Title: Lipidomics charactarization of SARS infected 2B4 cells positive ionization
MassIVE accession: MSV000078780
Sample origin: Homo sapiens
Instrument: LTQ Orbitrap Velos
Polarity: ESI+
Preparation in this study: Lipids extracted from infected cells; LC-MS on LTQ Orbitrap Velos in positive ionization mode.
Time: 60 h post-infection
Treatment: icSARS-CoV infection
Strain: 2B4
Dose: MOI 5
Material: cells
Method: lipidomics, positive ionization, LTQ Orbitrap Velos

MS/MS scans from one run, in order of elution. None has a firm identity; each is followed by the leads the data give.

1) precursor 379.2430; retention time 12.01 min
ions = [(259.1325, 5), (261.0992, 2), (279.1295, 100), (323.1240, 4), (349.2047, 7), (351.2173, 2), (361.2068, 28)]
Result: Candidate ion formulas, none certain: C17H35N2O7+ (65% of fragment height). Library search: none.

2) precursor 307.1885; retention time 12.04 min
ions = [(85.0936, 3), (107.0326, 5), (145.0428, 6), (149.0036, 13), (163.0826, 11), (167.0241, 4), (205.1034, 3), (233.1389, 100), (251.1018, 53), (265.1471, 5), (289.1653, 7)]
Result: Ion formula probably C18H27O4+. This scan alone may not settle the call. Much of the strong signal is not assigned to this ion.

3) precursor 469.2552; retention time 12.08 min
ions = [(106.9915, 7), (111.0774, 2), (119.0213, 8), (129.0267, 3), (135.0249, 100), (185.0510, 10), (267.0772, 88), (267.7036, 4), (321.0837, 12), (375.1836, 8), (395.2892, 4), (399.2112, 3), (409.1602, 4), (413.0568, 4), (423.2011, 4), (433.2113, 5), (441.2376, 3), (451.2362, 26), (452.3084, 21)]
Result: Ion formula probably C28H37O6+. This scan alone may not settle the call. Much of the strong signal is not assigned to this ion.

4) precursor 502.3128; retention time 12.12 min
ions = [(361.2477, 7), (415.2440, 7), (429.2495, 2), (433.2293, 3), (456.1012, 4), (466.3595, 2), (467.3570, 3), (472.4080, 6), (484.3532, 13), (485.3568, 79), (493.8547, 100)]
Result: Ion formula probably C29H44NO6+. This scan alone may not settle the call. Much of the strong signal is not assigned to this ion.

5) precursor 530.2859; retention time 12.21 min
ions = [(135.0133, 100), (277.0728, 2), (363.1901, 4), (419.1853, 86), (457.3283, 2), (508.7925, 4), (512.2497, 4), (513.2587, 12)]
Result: Losses from the precursor: NH3 to 513.2587. Candidate ion formulas, none certain: C25H44N3O7S+ (84% of fragment height). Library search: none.

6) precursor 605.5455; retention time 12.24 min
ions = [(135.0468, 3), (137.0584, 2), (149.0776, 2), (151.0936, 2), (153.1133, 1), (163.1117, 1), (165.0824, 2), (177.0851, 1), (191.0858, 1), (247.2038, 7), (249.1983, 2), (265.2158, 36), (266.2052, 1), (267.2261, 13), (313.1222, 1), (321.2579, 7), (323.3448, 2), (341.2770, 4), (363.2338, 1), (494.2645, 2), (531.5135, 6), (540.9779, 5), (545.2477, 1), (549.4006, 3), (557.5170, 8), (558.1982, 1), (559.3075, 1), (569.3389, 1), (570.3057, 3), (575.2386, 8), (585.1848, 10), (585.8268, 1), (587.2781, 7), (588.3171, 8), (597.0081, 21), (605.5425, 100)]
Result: Composition C39H73O4+; not identified further. This scan alone may not settle the call.

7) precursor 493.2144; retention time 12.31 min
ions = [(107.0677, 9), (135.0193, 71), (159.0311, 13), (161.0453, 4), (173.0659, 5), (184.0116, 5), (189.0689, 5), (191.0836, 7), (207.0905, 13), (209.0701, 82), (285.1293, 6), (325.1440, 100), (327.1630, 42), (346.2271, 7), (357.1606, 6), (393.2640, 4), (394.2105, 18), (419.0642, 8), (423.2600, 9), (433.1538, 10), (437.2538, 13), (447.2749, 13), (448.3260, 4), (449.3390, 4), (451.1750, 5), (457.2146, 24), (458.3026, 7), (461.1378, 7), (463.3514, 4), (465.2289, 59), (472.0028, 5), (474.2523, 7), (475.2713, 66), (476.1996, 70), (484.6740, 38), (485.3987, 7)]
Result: Ion formula probably C27H34NaO7+. This ion alone may not settle the call. Much of the strong signal is not assigned to this ion.

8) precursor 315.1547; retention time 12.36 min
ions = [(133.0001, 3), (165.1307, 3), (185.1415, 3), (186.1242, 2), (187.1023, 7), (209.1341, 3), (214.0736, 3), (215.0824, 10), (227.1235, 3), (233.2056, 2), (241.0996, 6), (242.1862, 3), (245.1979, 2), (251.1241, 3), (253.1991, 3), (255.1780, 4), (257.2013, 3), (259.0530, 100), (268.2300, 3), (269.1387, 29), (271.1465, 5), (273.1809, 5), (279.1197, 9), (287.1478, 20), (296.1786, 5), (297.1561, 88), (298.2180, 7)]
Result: Ion formula probably C17H24NaO4+. This ion alone may not settle the call. Much of the strong signal is not assigned to this ion.
